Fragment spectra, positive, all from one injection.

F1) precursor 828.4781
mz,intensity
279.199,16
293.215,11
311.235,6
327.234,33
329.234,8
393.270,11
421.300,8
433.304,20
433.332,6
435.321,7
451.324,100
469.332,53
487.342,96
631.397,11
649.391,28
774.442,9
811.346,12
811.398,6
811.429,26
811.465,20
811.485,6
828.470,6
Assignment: Ion formula probably C42H70NO15+. Estimated probability 0.66. Retention time: 5.3 min.
Peak assignments: 311.235 C22H31O+; 327.234 C22H31O2+; 329.234 C18H33O5+; 433.332 C27H45O4+; 469.332 C30H45O4+; 487.342 C30H47O5+; 631.397 C40H55O6+ loss of C2H15NO9; 649.391 C36H57O10+ loss of C6H13NO5; 774.442 C42H64NO12+ loss of 3 H2O; 828.470 C42H70NO15+ (precursor)

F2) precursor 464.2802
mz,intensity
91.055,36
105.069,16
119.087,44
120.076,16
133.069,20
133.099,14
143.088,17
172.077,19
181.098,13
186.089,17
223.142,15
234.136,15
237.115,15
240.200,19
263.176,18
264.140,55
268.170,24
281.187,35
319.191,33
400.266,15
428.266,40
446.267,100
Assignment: Ion formula probably C29H38NO4+. Estimated probability 0.58. Retention time: 5.3 min.
Peak assignments: 91.055 C7H7+; 105.069 C8H9+; 172.077 C11H10NO+; 264.140 C18H18NO+; 268.170 C18H22NO+ loss of C11H16O3; 319.191 C19H27O4+ loss of C10H11N; 400.266 C28H34NO+ loss of CH2O2 + H2O; 446.267 C29H36NO3+ loss of H2O
Ranked candidates: Dihydrocytochalasin B, C=C1C(C)C2C(Cc3ccccc3)NC(=O)C23OC(=O)CCC(O)CCCC(C)CC=CC3C1O as [M+H-H2O]+ 20%; Deoxaphomin, C=C1C(C)C2C(Cc3ccccc3)NC(=O)C23C(=O)C=CC(O)CCCC(C)CC=CC3C1O as [M+H]+ 11%; C=C1C(C)C2C(Cc3ccccc3)NC(=O)C2(O)C(C=CCC(C)CCCC2CCC(=O)O2)C1O as [M+H-H2O]+ 7%; Deoxaphomin B, CC1=C(C)C2C(Cc3ccccc3)NC(=O)C23C(=O)C=CC(O)CCCC(C)CC=CC3C1O as [M+H]+ 6%; not listed 56%

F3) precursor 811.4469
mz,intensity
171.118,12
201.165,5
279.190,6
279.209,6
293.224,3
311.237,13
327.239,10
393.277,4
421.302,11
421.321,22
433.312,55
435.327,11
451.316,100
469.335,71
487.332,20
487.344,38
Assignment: Ion formula probably C42H67O15+. Estimated probability 0.80. Retention time: 5.3 min.
Peak assignments: 171.118 C13H15+; 201.165 C15H21+; 279.209 C21H27+; 311.237 C22H31O+; 433.312 C30H41O2+; 435.327 C30H43O2+; 487.344 C30H47O5+

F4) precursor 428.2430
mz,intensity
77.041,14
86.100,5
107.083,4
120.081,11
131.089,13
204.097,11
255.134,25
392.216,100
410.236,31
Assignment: Precursor loses H2O to 410.236. Small ions: 120.081 C8H10N+. Retention time: 5.3 min.

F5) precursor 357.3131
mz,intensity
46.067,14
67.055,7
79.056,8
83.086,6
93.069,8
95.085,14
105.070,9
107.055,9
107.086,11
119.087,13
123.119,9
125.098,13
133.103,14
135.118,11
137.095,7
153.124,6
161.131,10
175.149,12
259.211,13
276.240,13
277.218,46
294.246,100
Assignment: Small ions: 119.087 C9H11+, 107.086 C8H11+, 105.070 C8H9+, 83.086 C6H11+, 67.055 C5H7+. Retention time: 5.3 min.

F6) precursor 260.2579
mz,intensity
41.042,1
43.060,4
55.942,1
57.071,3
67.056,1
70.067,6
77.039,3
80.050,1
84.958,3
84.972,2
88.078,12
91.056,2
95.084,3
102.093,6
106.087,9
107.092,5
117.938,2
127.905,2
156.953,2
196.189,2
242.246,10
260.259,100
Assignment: Small ions: 106.087 C4H12NO2+, 57.071 C4H9+. Retention time: 5.3 min.

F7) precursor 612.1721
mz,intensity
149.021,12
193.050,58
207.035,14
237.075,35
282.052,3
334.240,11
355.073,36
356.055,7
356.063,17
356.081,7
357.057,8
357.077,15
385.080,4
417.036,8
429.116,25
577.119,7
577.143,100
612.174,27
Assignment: Ion formula probably C30H30NO13+. Estimated probability 0.89. Retention time: 5.4 min.
Peak assignments: 193.050 C10H9O4+; 237.075 C12H13O5+; 356.063 C14H14NO10+; 356.081 C11H18NO12+; 357.077 C22H13O5+; 612.174 C30H30NO13+ (precursor)

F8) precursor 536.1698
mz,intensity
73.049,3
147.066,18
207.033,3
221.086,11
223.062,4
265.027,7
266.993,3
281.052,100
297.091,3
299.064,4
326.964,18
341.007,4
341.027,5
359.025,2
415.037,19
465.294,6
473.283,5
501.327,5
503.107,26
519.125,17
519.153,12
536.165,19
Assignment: Reads as siloxane background ion. Estimated probability 0.95. Retention time: 5.5 min.

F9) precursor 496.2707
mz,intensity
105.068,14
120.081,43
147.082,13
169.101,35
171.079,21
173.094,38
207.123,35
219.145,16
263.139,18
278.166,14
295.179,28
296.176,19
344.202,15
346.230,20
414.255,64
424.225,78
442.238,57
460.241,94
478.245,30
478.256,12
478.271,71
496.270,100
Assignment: Precursor loses 3 H2O to 442.238. Small ions: 120.081 C8H10N+. Retention time: 5.6 min.

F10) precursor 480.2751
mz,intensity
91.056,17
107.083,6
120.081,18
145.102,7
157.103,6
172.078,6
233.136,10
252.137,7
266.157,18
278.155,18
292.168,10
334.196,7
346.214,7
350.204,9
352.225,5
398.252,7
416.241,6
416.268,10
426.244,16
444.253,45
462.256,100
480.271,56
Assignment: Ion formula probably C29H38NO5+. Retention time: 5.7 min.

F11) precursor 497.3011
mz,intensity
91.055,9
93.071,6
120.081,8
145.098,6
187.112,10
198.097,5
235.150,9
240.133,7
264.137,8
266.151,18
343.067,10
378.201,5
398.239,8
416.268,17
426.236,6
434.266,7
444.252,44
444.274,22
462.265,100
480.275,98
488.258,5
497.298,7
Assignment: Ion formula probably C29H41N2O5+. Estimated probability 0.89. Retention time: 5.7 min.
Peak assignments: 91.055 C7H7+; 93.071 C7H9+; 120.081 C8H10N+; 145.098 C6H13N2O2+; 187.112 C13H15O+; 235.150 C18H19+; 264.137 C18H18NO+; 434.266 C28H36NO3+ loss of CH5NO2; 444.252 C29H34NO3+ loss of 2 H2O + NH3; 444.274 C26H38NO5+ loss of C3H3N; 462.265 C29H36NO4+ loss of H2O + NH3; 480.275 C29H38NO5+ loss of NH3; 497.298 C29H41N2O5+ (precursor)

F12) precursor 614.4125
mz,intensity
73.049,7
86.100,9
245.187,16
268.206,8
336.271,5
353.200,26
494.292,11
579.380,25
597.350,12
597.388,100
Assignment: Precursor loses NH3 to 597.388. Retention time: 5.7 min.

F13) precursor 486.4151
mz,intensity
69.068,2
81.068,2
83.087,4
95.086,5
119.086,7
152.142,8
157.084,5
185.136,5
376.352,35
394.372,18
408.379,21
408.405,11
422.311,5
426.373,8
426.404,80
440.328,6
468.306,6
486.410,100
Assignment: Small ions: 119.086 C9H11+, 95.086 C7H11+. Retention time: 5.7 min.

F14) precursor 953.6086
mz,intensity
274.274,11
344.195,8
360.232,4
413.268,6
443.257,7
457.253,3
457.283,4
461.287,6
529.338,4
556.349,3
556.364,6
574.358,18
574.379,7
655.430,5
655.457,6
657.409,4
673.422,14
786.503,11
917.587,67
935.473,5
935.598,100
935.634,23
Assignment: Precursor loses H2O to 935.598, 2 H2O to 917.587. Retention time: 5.8 min.

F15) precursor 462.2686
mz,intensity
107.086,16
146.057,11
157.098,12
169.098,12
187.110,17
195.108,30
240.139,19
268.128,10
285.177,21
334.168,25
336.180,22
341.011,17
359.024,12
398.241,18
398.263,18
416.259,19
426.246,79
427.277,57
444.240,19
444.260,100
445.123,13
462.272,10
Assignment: Precursor loses H2O to 444.260, 2 H2O to 426.246. Small ions: 107.086 C8H11+. Retention time: 5.8 min.

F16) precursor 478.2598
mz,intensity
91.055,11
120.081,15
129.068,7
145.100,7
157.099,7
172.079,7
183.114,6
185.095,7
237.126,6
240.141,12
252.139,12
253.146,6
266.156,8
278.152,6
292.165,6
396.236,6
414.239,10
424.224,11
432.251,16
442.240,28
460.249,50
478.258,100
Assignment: C29H36NO5+; most likely C29H35NO5 as [M+H]+. No structure assigned. Estimated probability 0.73. Retention time: 5.9 min.
Peak assignments: 91.055 C7H7+; 120.081 C8H10N+; 145.100 C11H13+; 185.095 C13H13O+; 237.126 C17H17O+; 252.139 C17H18NO+; 266.156 C18H20NO+; 396.236 C28H30NO+ loss of CH6O4; 432.251 C28H34NO3+ loss of CH2O2; 442.240 C29H32NO3+ loss of 2 H2O; 460.249 C29H34NO4+ loss of H2O; 478.258 C29H36NO5+ (precursor)
Ranked candidates for C29H35NO5 [M+H]+: Cytochalasin A, C=C1C(C)C2C(Cc3ccccc3)NC(=O)C23OC(=O)C=CC(=O)CCCC(C)CC=CC3C1O 36%; not listed 64%

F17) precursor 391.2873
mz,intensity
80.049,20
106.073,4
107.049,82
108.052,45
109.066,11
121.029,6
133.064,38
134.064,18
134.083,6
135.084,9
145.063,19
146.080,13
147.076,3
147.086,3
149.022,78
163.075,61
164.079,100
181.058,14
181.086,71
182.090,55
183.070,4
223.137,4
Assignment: Composition C24H39O4+; not identified further. Estimated probability 0.93. Retention time: 5.9 min.
Peak assignments: 107.049 C7H7O+; 109.066 C7H9O+; 121.029 C7H5O2+; 133.064 C9H9O+; 149.022 C8H5O3+; 163.075 C10H11O2+; 181.086 C10H13O3+

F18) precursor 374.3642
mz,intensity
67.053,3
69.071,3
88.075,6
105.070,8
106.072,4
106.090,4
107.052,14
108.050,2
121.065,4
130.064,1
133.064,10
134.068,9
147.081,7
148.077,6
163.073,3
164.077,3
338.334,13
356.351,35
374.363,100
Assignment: Small ions: 105.070 C8H9+, 88.075 C4H10NO+, 69.071 C5H9+. Retention time: 5.9 min.

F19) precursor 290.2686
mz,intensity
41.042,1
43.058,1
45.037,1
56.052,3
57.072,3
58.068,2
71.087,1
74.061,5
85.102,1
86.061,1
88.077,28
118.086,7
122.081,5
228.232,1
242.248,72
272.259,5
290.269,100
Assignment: C16H36NO3+; most likely C16H35NO3 as [M+H]+. No structure assigned. Likely class: Organonitrogen compounds. Estimated probability 0.89. Retention time: 6.0 min.
Peak assignments: 74.061 C3H8NO+; 88.077 C4H10NO+; 118.086 C5H12NO2+ loss of C11H24O; 122.081 C4H12NO3+ loss of C12H24; 242.248 C15H32NO+ loss of CH4O2; 272.259 C16H34NO2+ loss of H2O; 290.269 C16H36NO3+ (precursor)
Ranked candidates for C16H35NO3 [M+H]+: N,N-bis(2-hydroxyethyl)dodecan-1-amine oxide, CCCCCCCCCCCC[N+]([O-])(CCO)CCO 49%; not listed 51%

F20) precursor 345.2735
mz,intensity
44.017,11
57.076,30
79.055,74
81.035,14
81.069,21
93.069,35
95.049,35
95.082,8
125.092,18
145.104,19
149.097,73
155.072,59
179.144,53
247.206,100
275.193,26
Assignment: Formula candidates: C18H37N2O4+, score 0.40. Small ions: 79.055 C6H7+. Retention time: 6.2 min.

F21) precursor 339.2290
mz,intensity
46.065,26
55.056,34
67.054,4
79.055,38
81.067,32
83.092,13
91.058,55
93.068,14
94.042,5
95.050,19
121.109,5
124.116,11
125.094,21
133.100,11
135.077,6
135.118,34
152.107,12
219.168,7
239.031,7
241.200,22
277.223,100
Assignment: Small ions: 135.118 C10H15+, 79.055 C6H7+, 46.065 C2H8N+. Retention time: 6.2 min.

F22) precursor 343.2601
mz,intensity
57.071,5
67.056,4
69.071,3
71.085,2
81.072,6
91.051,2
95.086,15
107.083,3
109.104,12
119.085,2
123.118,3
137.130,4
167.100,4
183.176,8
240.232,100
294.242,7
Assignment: Formula candidates: C18H35N2O4+, score 0.27. Small ions: 95.086 C7H11+. Retention time: 6.2 min.

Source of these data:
Source given for the study: unidentified soil organisms
Acquired on: TripleTOF 5600
Study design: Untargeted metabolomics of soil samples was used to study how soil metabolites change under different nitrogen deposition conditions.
Material: soil
Method: positive mode, TripleTOF 5600
Title: Nitrogen deposition soil samples
Keywords: untargeted soil metabolomics
